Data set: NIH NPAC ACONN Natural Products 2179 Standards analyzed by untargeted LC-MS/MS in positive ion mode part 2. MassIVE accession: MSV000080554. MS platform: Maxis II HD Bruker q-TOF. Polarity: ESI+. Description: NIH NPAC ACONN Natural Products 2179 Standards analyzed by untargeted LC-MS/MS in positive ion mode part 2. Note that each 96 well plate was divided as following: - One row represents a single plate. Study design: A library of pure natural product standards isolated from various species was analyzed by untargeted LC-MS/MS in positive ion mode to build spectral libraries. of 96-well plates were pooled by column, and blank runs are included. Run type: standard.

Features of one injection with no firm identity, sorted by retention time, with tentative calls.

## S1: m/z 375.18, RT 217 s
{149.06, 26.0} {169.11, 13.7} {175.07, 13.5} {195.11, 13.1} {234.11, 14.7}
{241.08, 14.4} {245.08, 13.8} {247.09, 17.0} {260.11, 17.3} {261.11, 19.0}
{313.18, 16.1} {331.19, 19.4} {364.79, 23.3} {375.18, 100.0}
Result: Tentative composition C19H28NaO6+. A better scan would help confirm this.

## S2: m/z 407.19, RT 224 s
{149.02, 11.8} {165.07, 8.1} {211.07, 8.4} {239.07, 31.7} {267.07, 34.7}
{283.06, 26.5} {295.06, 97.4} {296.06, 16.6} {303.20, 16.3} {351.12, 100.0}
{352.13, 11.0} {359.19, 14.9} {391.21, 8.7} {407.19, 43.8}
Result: Ion C25H27O5+, likely [M+H]+ of C25H26O5; structure open.

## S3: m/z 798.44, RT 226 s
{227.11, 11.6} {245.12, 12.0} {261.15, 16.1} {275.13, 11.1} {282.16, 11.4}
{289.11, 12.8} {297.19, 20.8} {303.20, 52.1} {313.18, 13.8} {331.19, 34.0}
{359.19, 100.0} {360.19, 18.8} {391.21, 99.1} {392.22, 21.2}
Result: Tentative composition C44H64NO12+. Another ion of the same compound would help confirm this.
